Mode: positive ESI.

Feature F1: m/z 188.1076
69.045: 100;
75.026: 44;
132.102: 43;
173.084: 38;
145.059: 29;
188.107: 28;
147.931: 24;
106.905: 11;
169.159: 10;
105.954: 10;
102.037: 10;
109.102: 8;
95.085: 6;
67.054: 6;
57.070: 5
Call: By mass alone: 109.102 C8H13+. No formula scored well. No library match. It comes off at 10.8 min.

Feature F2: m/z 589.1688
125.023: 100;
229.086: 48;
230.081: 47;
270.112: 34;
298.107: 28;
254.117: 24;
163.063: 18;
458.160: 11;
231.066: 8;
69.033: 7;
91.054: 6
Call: C32H29O11+; most likely C32H28O11 as [M+H]+. No structure assigned. This scan alone may not settle the call. It comes off at 10.4 min.
Chance of each structure for C32H28O11 [M+H]+: Aurasperone E, COc1cc(OC)c2c(O)c3c(=O)cc(C)oc3c(-c3c(OC)cc4cc5c(c(O)c4c3OC)C(=O)CC(C)(O)O5)c2c1 6%; Rubasperone F, COc1cc(OC)c2c(O)c3c(=O)cc(C)oc3c(-c3c(OC)cc(OC)c4c(O)c5c(cc34)OC(C)(O)CC5=O)c2c1 3%; 2-hydroxydihydronigerone, COc1cc(OC)c2c(O)c3c(c(-c4c5cc(OC)cc(OC)c5c(O)c5c(=O)cc(C)oc45)c2c1)OC(C)(O)CC3=O 3%; not listed 88%
Peak formulas, by exact mass: m/z 69.033 C4H5O+; m/z 91.054 C7H7+; m/z 125.023 C6H5O3+; m/z 229.086 C14H13O3+; m/z 231.066 C13H11O4+

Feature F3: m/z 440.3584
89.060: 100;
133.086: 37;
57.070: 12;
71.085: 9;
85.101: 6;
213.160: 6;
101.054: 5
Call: Tentatively CCCCCCCCCCOCCOCCOCCOCCOCCOCCO or a related isomer (C22H46O7, [M+NH4]+). Likely class: Organooxygen compounds. It comes off at 10.8 min.
Chance of each structure for C22H46O7 [M+NH4]+: CCCCCCCCCCOCCOCCOCCOCCOCCOCCO 61%; CC(C)CCCCCCCOCCOCCOCCOCCOCCOCCO 6%; not listed 33%
Peak formulas, by exact mass: m/z 57.070 C4H9+; m/z 71.085 C5H11+; m/z 85.101 C6H13+; m/z 89.060 C4H9O2+; m/z 133.086 C6H13O3+

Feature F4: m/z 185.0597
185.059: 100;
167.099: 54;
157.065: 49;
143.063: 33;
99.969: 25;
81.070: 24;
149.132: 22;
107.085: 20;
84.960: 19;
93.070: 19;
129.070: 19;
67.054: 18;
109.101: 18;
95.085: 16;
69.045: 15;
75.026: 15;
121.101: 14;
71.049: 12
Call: Best ion formula, uncertain: C12H9O2+. Much of the strong signal is not assigned to this ion. It comes off at 10.1 min.

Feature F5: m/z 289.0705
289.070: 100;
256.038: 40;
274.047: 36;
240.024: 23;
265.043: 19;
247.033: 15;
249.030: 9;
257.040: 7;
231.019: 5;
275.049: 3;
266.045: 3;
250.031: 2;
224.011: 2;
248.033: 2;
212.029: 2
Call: C15H13O6+; most likely C15H12O6 as [M+H]+. No structure assigned. It comes off at 10.4 min.

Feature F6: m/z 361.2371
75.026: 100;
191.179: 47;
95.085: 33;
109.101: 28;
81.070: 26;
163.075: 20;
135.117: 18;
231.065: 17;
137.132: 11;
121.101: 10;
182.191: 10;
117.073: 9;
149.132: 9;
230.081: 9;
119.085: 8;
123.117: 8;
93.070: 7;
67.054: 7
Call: Best ion formula, uncertain: C20H34NaO4+. Another ion of the same compound would help confirm this. It comes off at 10.3 min.
Peak formulas, by exact mass: m/z 67.054 C5H7+; m/z 81.070 C6H9+; m/z 93.070 C7H9+; m/z 95.085 C7H11+; m/z 109.101 C8H13+; m/z 119.085 C9H11+; m/z 121.101 C9H13+; m/z 123.117 C9H15+; m/z 135.117 C10H15+; m/z 137.132 C10H17+; m/z 149.132 C11H17+; m/z 163.075 C10H11O2+; m/z 191.179 C14H23+

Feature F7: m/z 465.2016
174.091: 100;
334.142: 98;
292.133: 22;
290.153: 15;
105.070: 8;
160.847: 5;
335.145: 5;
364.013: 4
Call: Best ion formula, uncertain: C26H29N2O6+. It comes off at 10.3 min.
Peak formulas, by exact mass: m/z 105.070 C8H9+; m/z 174.091 C11H12NO+; m/z 290.153 C20H20NO+; m/z 292.133 C19H18NO2+; m/z 334.142 C21H20NO3+

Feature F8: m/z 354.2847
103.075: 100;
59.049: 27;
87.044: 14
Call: C17H40NO6+; most likely C17H36O6 as [M+NH4]+. No structure assigned. Likely class: Organooxygen compounds. This scan alone may not settle the call. It comes off at 10.5 min.
Chance of each structure for C17H36O6 [M+NH4]+: CCCCOCCOCCOCOCCOCCOCCCC 38%; not listed 62%
Peak formulas, by exact mass: m/z 59.049 C3H7O+; m/z 87.044 C4H7O2+; m/z 103.075 C5H11O2+

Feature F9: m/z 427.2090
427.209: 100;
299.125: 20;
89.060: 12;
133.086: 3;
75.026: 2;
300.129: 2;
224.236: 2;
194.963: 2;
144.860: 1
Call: Best ion formula, uncertain: C20H36KO7+. It comes off at 10.7 min.
Peak formulas, by exact mass: m/z 89.060 C4H9O2+; m/z 133.086 C6H13O3+; m/z 299.125 C13H24KO5+; m/z 427.209 C20H36KO7+ precursor

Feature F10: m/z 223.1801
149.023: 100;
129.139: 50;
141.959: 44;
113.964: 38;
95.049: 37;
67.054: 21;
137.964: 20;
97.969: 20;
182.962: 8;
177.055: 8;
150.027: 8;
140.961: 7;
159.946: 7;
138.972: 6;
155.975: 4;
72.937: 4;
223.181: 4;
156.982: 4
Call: Best ion formula, uncertain: C13H23N2O+. The call may need more than this one scan. Much of the strong signal is not assigned to this ion. It comes off at 10.7 min.

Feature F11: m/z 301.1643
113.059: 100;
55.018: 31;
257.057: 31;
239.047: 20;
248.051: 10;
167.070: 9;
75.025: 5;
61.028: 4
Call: Best ion formula, uncertain: C15H25O6+. It comes off at 10.4 min.
Chance of each structure for C15H24O6 [M+H]+: 2-[2-(2-prop-2-enoyloxypropoxy)propoxy]propyl prop-2-enoate, C=CC(=O)OCC(C)OCC(C)OCC(C)OC(=O)C=C 33%; C=CC(=O)OCC(C)OCC(C)OC(C)COC(=O)C=C 14%; C=CC(=O)OC(C)COCC(C)OCC(C)OC(=O)C=C 9%; 3-[3-(3-prop-2-enoyloxypropoxy)propoxy]propyl prop-2-enoate, C=CC(=O)OCCCOCCCOCCCOC(=O)C=C 3%; not listed 41%
Peak formulas, by exact mass: m/z 55.018 C3H3O+; m/z 61.028 C2H5O2+; m/z 113.059 C6H9O2+; m/z 167.070 C9H11O3+

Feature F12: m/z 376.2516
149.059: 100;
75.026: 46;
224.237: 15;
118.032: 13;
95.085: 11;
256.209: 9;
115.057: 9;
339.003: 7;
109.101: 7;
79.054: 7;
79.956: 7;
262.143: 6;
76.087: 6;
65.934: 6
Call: By mass alone: 76.087 C2H10N3+. Tentative formulas, best first: C19H38NO4S+ 0.45. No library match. It comes off at 10.7 min.

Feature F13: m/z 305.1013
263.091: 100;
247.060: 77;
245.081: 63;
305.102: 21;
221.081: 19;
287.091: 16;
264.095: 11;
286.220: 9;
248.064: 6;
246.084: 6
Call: [M+H]+ of C16H16O6; best candidate, uncertain: COc1cc(OC)c2c(O)c3c(cc2c1)OC(C)(O)CC3=O. It comes off at 10.2 min.
Chance of each structure for C16H16O6 [M+H]+: COc1cc(OC)c2c(O)c3c(cc2c1)OC(C)(O)CC3=O 53%; not listed 47%
Peak formulas, by exact mass: m/z 221.081 C12H13O4+ (loss of C4H4O2); m/z 245.081 C14H13O4+ (loss of C2H4O2); m/z 247.060 C13H11O5+ (loss of C3H6O); m/z 263.091 C14H15O5+ (loss of C2H2O); m/z 287.091 C16H15O5+ (loss of H2O); m/z 305.102 C16H17O6+ precursor

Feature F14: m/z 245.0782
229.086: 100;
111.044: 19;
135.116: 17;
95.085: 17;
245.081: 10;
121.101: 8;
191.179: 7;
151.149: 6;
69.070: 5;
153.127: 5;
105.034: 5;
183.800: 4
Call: Best ion formula, uncertain: C14H13O4+. This scan alone may not settle the call. It comes off at 10.6 min.

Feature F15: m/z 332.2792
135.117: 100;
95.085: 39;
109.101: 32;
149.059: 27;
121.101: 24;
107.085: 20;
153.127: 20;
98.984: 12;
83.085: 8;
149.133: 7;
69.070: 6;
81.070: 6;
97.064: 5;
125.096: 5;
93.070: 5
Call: C18H38NO4+; most likely C18H34O4 as [M+NH4]+. No structure assigned. It comes off at 10.5 min.
Peak formulas, by exact mass: m/z 69.070 C5H9+; m/z 81.070 C6H9+; m/z 83.085 C6H11+; m/z 93.070 C7H9+; m/z 95.085 C7H11+; m/z 97.064 C6H9O+; m/z 107.085 C8H11+; m/z 109.101 C8H13+; m/z 121.101 C9H13+; m/z 125.096 C8H13O+; m/z 135.117 C10H15+; m/z 149.133 C11H17+; m/z 153.127 C10H17O+

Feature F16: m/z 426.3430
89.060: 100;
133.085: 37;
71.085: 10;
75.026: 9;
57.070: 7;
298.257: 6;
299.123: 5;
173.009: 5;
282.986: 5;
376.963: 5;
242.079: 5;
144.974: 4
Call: Tentatively CCCCCCCCCOCCOCCOCCOCCOCCOCCO or a related isomer (C21H44O7, [M+NH4]+). Likely class: Organooxygen compounds. It comes off at 10.6 min.
Chance of each structure for C21H44O7 [M+NH4]+: CCCCCCCCCOCCOCCOCCOCCOCCOCCO 37%; CC(C)CCCCCCOCCOCCOCCOCCOCCOCCO (in silico) 4%; not listed 59%
Peak formulas, by exact mass: m/z 57.070 C4H9+; m/z 71.085 C5H11+; m/z 89.060 C4H9O2+; m/z 133.085 C6H13O3+

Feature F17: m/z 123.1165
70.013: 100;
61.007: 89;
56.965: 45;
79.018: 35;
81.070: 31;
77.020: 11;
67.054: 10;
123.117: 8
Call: Best ion formula, uncertain: C9H15+. May be an in-source fragment. Much of the strong signal is not assigned to this ion. It comes off at 10.3 min.

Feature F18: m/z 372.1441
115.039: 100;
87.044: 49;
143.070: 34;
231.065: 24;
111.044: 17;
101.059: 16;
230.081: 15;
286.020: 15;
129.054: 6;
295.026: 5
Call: Best ion formula, uncertain: C20H22NO6+. It comes off at 10.6 min.
Peak formulas, by exact mass: m/z 87.044 C4H7O2+; m/z 101.059 C5H9O2+; m/z 111.044 C6H7O2+; m/z 115.039 C5H7O3+; m/z 129.054 C6H9O3+; m/z 143.070 C7H11O3+; m/z 230.081 C13H12NO3+; m/z 231.065 C13H11O4+

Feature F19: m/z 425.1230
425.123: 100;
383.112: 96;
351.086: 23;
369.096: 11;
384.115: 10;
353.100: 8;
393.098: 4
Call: Tentatively COc1cc(C)c2c(OC)cc(=O)oc2c1-c1c(O)cc2oc(=O)cc(OC)c2c1C or a related isomer (C23H20O8, [M+H]+). Likely class: Coumarins and derivatives. It comes off at 10.1 min.
Chance of each structure for C23H20O8 [M+H]+: demethylkotanin, COc1cc(C)c2c(OC)cc(=O)oc2c1-c1c(O)cc(C)c2c(OC)cc(=O)oc12 19%; Isokotanin B, COc1cc2oc(=O)cc(OC)c2c(C)c1-c1c(O)cc2oc(=O)cc(OC)c2c1C 5%; COc1cc(C)c2c(OC)cc(=O)oc2c1-c1c(O)cc2oc(=O)cc(OC)c2c1C 4%; not listed 72%
Peak formulas, by exact mass: m/z 351.086 C20H15O6+ (loss of C3H6O2); m/z 353.100 C20H17O6+ (loss of C3H4O2); m/z 369.096 C20H17O7+ (loss of C3H4O); m/z 383.112 C21H19O7+ (loss of C2H2O); m/z 393.098 C22H17O7+ (loss of CH4O); m/z 425.123 C23H21O8+ precursor

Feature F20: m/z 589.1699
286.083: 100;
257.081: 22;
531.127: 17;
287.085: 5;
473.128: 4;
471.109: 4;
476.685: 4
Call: Tentatively COc1cc(OC)c2c(O)c3c(=O)cc(C)oc3c(-c3c(OC)cc4cc(O)c5c(c4c3OC)OC(C)(O)CC5=O)c2c1 or a related isomer (C32H28O11, [M+H]+). Likely class: Naphthopyrans. It comes off at 10.8 min.
Chance of each structure for C32H28O11 [M+H]+: Aurasperone E, COc1cc(OC)c2c(O)c3c(=O)cc(C)oc3c(-c3c(OC)cc4cc5c(c(O)c4c3OC)C(=O)CC(C)(O)O5)c2c1 9%; Rubasperone F, COc1cc(OC)c2c(O)c3c(=O)cc(C)oc3c(-c3c(OC)cc(OC)c4c(O)c5c(cc34)OC(C)(O)CC5=O)c2c1 4%; 2-hydroxydihydronigerone, COc1cc(OC)c2c(O)c3c(c(-c4c5cc(OC)cc(OC)c5c(O)c5c(=O)cc(C)oc45)c2c1)OC(C)(O)CC3=O 4%; COc1cc(OC)c2c(O)c3c(=O)cc(C)oc3c(-c3c(OC)cc4cc(O)c5c(c4c3OC)OC(C)(O)CC5=O)c2c1 3%; not listed 80%
Peak formulas, by exact mass: m/z 257.081 C15H13O4+; m/z 471.109 C27H19O8+; m/z 531.127 C29H23O10+ (loss of C3H6O)

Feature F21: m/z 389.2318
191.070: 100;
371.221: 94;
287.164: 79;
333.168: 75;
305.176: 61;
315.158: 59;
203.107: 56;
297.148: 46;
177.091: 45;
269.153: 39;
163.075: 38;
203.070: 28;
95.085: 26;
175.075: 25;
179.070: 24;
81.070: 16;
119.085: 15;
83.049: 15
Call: C23H33O5+; most likely C23H32O5 as [M+H]+. No structure assigned. It comes off at 10.3 min.
Peak formulas, by exact mass: m/z 81.070 C6H9+; m/z 83.049 C5H7O+; m/z 95.085 C7H11+; m/z 119.085 C9H11+; m/z 163.075 C10H11O2+; m/z 175.075 C11H11O2+; m/z 177.091 C11H13O2+; m/z 179.070 C10H11O3+; m/z 191.070 C11H11O3+; m/z 203.070 C12H11O3+; m/z 203.107 C13H15O2+; m/z 269.153 C18H21O2+; m/z 287.164 C18H23O3+; m/z 305.176 C18H25O4+ (loss of C5H8O); m/z 315.158 C19H23O4+ (loss of C4H10O); m/z 333.168 C19H25O5+ (loss of C4H8); m/z 371.221 C23H31O4+ (loss of H2O)

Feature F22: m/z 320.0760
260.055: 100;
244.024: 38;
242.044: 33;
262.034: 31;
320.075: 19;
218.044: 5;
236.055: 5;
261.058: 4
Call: C15H14NO7+; most likely C15H13NO7 as [M+H]+. No structure assigned. It comes off at 10.2 min.
Peak formulas, by exact mass: m/z 218.044 C11H8NO4+; m/z 236.055 C11H10NO5+ (loss of C4H4O2); m/z 242.044 C13H8NO4+ (loss of C2H6O3); m/z 260.055 C13H10NO5+ (loss of C2H4O2); m/z 262.034 C12H8NO6+ (loss of C3H6O); m/z 320.075 C15H14NO7+ precursor

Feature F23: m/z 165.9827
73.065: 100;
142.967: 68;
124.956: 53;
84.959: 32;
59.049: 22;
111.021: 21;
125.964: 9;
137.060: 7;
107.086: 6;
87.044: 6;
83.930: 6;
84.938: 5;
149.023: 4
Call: No formula scored well. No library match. It comes off at 10.7 min.

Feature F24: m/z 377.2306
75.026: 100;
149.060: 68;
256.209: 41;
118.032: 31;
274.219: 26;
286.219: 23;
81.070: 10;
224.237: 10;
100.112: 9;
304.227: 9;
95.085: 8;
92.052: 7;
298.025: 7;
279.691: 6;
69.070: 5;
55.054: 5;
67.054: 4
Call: Best ion formula, uncertain: C22H33O5+. This scan alone may not settle the call. Much of the strong signal is not assigned to this ion. It comes off at 10.7 min.

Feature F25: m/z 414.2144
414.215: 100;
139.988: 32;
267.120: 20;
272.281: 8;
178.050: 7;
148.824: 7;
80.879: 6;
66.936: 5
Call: [M+K]+ of C21H33N3O3; best candidate, uncertain: CC(C)(C)C(=O)Nc1cc(NC(=O)C(C)(C)C)cc(NC(=O)C(C)(C)C)c1. Another ion of the same compound would help confirm this. It comes off at 10.5 min.
Peak formulas, by exact mass: m/z 178.050 C9H8NO3+; m/z 414.215 C21H33KN3O3+ precursor

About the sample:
The study covers: Bacteria, Fungi
Mass spectrometer: Q Exactive Plus
Sample metadata: extract: ethanol swab extract; method: reverse phase LC-MS/MS, Q Exactive Plus; material: surface swab extract (ethanol) of wetted wood coupon
Data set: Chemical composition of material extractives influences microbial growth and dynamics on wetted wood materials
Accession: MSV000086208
